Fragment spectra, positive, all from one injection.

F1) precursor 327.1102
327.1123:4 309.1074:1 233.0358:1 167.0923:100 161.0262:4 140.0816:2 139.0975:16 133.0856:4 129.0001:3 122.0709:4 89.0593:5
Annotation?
Tentative composition C13H19N4O4S+. Another ion of the same compound would help confirm this. Eluted at 70 s.
Fragment ions: 327.1123: C13H19N4O4S+ (precursor); 167.0923: C7H11N4O+ (loss of C6H8O3S); 161.0262: C6H9O3S+ (loss of C7H10N4O); 139.0975: C6H11N4+ (loss of C7H8O4S); 133.0856: C6H13O3+ (loss of C7H6N4OS); 89.0593: C4H9O2+

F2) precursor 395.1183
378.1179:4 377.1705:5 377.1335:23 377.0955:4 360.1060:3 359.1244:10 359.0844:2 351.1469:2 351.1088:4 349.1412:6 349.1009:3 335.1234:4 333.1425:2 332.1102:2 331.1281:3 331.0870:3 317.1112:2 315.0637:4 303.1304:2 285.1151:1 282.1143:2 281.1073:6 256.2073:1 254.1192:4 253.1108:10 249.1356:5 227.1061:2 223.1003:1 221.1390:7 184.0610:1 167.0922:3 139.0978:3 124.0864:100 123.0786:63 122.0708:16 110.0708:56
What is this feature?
Low-mass fragments fit 124.0864 C6H10N3+, 122.0708 C6H8N3+, 110.0708 C5H8N3+. Commonly read as 110.0708 (histidine immonium), though other structures fit. Formula candidates: C16H19N4O8+ (score 0.12, explains 53%). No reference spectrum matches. Eluted at 90 s.

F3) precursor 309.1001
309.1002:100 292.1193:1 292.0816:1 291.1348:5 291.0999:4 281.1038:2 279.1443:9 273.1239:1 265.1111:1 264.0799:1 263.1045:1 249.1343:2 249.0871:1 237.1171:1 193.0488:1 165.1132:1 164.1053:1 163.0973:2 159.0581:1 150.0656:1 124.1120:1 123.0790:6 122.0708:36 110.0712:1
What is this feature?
[M+H]+ of C13H16N4O3S; best candidate, uncertain: cycotiamine, CC(=C1CCOC(=O)S1)N(C=O)Cc1cnc(C)nc1N. Eluted at 74 s.
Fragment ions: 309.1002: C13H17N4O3S+ (precursor); 249.1343: C12H17N4O2+ (loss of COS); 163.0973: C8H11N4+ (loss of C5H6O3S); 123.0790: C6H9N3+•; 122.0708: C6H8N3+ (loss of C7H9NO3S)
Structure candidates for C13H16N4O3S [M+H]+, most likely first: cycotiamine, CC(=C1CCOC(=O)S1)N(C=O)Cc1cnc(C)nc1N: 0.52; something else: 0.48

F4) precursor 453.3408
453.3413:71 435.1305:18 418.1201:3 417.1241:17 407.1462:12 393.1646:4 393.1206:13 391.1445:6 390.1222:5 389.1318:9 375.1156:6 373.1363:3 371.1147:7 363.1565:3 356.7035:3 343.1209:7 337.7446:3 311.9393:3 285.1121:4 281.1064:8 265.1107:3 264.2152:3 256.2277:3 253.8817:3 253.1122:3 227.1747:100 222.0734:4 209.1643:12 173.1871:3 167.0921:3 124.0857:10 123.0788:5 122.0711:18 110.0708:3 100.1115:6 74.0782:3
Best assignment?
Tentative composition C24H45N4O4+. Eluted at 166 s.
Fragment ions: 453.3413: C24H45N4O4+ (precursor); 227.1747: C12H23N2O2+; 209.1643: C12H21N2O+; 124.0857: C6H10N3+; 122.0711: C6H8N3+; 100.1115: C6H14N+

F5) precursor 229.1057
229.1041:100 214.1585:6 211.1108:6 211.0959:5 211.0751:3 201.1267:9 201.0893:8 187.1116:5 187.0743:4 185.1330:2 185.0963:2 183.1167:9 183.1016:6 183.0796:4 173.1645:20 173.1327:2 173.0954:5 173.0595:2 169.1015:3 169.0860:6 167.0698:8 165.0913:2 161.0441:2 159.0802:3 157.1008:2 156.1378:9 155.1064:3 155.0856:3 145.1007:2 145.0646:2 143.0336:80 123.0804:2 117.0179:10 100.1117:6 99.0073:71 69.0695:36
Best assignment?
Low-mass fragments fit 169.0860 C9H13O3+, 167.0698 C9H11O3+, 143.0336 C6H7O4+, 117.0179 C4H5O4+, 99.0073 C4H3O3+, 69.0695 C5H9+. Formula: undetermined. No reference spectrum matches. Eluted at 316 s.

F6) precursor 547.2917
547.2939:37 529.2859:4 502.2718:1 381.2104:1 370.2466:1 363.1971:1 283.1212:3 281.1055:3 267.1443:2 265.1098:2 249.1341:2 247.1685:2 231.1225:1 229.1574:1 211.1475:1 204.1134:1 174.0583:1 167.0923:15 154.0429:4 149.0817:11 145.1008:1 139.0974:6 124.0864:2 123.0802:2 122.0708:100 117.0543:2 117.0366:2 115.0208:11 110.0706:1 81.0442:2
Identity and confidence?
Low-mass fragments fit 167.0923 C7H11N4O+, 149.0817 C7H9N4+, 139.0974 C6H11N4+, 122.0708 C6H8N3+. Formula candidates: C28H43N4O5S+ (score 0.13, explains 96%). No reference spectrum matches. Eluted at 515 s.

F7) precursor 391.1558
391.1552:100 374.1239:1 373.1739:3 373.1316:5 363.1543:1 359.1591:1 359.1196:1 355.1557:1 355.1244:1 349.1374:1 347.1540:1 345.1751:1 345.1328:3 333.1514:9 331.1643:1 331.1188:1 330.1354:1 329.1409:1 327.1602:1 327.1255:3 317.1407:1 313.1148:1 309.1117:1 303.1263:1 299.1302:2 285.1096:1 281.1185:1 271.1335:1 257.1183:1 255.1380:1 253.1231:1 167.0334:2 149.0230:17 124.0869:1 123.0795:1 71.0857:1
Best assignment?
Ion C15H28NaO10+, likely [M+Na]+ of C15H28O10; structure open. Another ion of the same compound would help confirm this. Eluted at 331 s.
Fragment ions: 391.1552: C15H28NaO10+ (precursor); 333.1514: C13H26NaO8+ (loss of C2H2O2); 167.0334: C8H7O4+; 149.0230: C8H5O3+; 123.0795: C8H11O+; 71.0857: C5H11+

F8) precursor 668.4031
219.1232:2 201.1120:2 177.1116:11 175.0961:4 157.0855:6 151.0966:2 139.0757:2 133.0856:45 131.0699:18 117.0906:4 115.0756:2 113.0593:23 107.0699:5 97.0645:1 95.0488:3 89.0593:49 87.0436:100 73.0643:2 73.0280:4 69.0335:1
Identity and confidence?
Low-mass fragments fit 157.0855 C8H13O3+, 133.0856 C6H13O3+, 131.0699 C6H11O3+, 113.0593 C6H9O2+, 89.0593 C4H9O2+, 87.0436 C4H7O2+. Commonly read as 133.0856 (polyethylene glycol unit), 89.0593 (polyethylene glycol unit), though other structures fit. Formula: undetermined. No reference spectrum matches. Eluted at 395 s.

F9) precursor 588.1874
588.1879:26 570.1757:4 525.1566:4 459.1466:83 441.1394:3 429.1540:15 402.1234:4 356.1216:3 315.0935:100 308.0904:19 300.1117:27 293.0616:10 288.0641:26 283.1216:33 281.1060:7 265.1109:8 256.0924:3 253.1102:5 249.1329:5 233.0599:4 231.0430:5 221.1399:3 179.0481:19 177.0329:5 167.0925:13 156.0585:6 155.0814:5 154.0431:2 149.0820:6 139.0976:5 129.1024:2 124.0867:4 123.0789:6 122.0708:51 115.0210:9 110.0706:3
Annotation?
Ion C22H34N7O8S2+, likely [M+H]+ of C22H33N7O8S2; structure open. Eluted at 58 s.
Fragment ions: 588.1879: C22H34N7O8S2+ (precursor); 459.1466: C17H27N6O5S2+ (loss of C5H7NO3); 429.1540: C16H25N6O6S+ (loss of C6H9NO2S); 265.1109: C12H17N4OS+; 167.0925: C7H11N4O+; 156.0585: C6H10N3S+; 155.0814: C7H11N2O2+; 149.0820: C7H9N4+; 139.0976: C6H11N4+; 124.0867: C6H10N3+; 122.0708: C6H8N3+; 115.0210: C5H7OS+
Structure candidates for C22H33N7O8S2 [M+H]+, most likely first: CC(=C(CCO)SSCC(NC(=O)CCC(N)C(=O)O)C(=O)NCC(=O)O)N(C=O)Cc1cnc(C)nc1N (in silico): 0.15; something else: 0.85

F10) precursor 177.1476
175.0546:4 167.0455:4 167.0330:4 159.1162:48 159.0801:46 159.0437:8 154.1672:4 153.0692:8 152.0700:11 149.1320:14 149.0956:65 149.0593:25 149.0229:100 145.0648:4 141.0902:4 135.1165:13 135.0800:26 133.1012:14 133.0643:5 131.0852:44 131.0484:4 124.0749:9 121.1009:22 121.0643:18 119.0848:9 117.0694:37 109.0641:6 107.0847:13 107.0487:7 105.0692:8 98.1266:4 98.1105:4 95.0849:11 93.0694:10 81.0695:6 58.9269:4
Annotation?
Ion C9H21O3+, likely [M+H]+ of C9H20O3; structure open. Eluted at 453 s.

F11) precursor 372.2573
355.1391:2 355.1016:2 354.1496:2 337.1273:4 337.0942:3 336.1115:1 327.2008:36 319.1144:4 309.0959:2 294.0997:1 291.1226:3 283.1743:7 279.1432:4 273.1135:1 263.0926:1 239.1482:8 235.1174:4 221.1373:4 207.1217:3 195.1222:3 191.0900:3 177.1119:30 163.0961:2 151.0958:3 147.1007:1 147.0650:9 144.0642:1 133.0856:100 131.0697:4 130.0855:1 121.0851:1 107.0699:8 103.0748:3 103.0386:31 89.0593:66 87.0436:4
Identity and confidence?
Ion C16H38NO8+, likely [M+NH4]+ of C16H34O8; structure open. Eluted at 210 s.
Fragment ions: 327.2008: C14H31O8+ (loss of C2H7N); 283.1743: C12H27O7+ (loss of C4H11NO); 239.1482: C10H23O6+ (loss of C6H15NO2); 177.1119: C8H17O4+ (loss of C8H21NO4); 147.0650: C6H11O4+; 133.0856: C6H13O3+; 107.0699: C4H11O3+; 103.0386: C4H7O3+; 89.0593: C4H9O2+; 87.0436: C4H7O2+
Structure candidates for C16H34O8 [M+NH4]+, most likely first: CCOCCOCCOCCOCCOCCOCCOCCO: 0.30; CCC(O)COCCOCCOCCOCCOCCOCCO: 0.05; something else: 0.65

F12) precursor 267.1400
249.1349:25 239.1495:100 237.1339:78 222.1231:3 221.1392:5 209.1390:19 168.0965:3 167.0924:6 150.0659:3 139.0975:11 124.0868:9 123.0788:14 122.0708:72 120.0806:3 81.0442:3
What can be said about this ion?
Low-mass fragments fit 139.0975 C6H11N4+, 124.0868 C6H10N3+, 122.0708 C6H8N3+. Formula: undetermined. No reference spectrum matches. Eluted at 57 s.

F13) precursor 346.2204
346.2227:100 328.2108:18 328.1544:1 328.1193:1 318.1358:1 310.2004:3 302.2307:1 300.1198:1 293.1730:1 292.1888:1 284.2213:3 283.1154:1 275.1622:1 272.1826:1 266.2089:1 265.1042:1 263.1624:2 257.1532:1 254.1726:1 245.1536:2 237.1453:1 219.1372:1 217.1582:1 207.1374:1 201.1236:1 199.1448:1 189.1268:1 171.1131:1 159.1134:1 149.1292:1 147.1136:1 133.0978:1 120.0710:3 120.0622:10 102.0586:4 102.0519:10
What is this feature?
Ion formula C17H32NO6+; adduct and structure open. This scan alone may not settle the call. Eluted at 295 s.

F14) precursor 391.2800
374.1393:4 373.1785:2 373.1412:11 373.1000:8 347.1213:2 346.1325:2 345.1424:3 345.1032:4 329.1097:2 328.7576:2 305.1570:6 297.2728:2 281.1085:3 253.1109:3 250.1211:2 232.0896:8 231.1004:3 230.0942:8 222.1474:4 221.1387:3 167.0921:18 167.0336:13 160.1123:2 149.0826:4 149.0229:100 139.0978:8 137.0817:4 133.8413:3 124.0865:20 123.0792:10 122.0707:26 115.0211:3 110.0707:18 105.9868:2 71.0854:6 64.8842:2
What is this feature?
Low-mass fragments fit 167.0921 C7H11N4O+, 139.0978 C6H11N4+, 124.0865 C6H10N3+, 122.0707 C6H8N3+, 110.0707 C5H8N3+, 71.0854 C5H11+. Commonly read as 110.0707 (histidine immonium), though other structures fit. Formula: undetermined. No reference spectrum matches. Eluted at 64 s.

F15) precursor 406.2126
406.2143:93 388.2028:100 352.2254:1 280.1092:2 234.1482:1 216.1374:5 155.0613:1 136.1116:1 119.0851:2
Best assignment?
Ion C23H33ClNO3+, likely [M+H]+ of C23H32ClNO3; structure open. Eluted at 347 s.
Fragment ions: 406.2143: C23H33ClNO3+ (precursor); 388.2028: C23H31ClNO2+ (loss of H2O); 216.1374: C14H18NO+ (loss of C9H15ClO2)
Structure candidates for C23H32ClNO3 [M+H]+, most likely first: halichlorine, CC1C=CC(O)C=C(Cl)CCOC(=O)C2=CCC3CCCC4(CCCC14)N3C2: 0.46; something else: 0.54

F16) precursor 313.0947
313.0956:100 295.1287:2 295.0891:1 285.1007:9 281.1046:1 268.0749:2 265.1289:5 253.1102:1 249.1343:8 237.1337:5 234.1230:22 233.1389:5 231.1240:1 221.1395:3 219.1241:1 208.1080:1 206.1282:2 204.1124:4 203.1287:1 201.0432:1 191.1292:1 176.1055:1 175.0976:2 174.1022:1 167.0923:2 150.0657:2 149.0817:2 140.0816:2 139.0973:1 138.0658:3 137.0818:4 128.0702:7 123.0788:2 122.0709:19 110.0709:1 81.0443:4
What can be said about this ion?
Neutral losses: CO to 285.1007, SO3 to 233.1389. Formula candidates: C12H17N4O4S+ (score 0.52, explains 97%). If right, neutral C12H16N4O4S, [M+H]+. Assuming C12H17N4O4S+: main product ions: 285.1007 C11H17N4O3S+, 268.0749 C11H14N3O3S+, 265.1289 C12H17N4O3+, 249.1343 C12H17N4O2+, 237.1337 C11H17N4O2+, 234.1230 C12H16N3O2+, 233.1389 C12H17N4O+, 231.1240 C12H15N4O+, 221.1395 C11H17N4O+, 219.1241 C11H15N4O+, 208.1080 C10H14N3O2+, 206.1282 C11H16N3O+, 204.1124 C11H14N3O+, 203.1287 C11H15N4+, 191.1292 C10H15N4+, 175.0976 C9H11N4+, 174.1022 C10H12N3+, 167.0923 C7H11N4O+, 150.0657 C7H8N3O+, 149.0817 C7H9N4+, 140.0816 C6H10N3O+, 139.0973 C6H11N4+, 138.0658 C6H8N3O+, 137.0818 C6H9N4+, 128.0702 C6H10NO2+, 122.0709 C6H8N3+, 110.0709 C5H8N3+, 81.0443 C4H5N2+. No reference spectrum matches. Eluted at 91 s.

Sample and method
Source given for the study: environmental samples
Mass spectrometer: LTQ Orbitrap Elite
Study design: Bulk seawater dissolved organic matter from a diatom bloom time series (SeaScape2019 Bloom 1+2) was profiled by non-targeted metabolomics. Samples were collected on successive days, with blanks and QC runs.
Material: bulk seawater dissolved organic matter
Extract: solid phase extraction, PPL 200 mg
Study: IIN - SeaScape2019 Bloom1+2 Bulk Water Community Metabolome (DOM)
Tags: Exometabolome, DOM, non-targeted Metabolomics, Ocean Community Metabolome
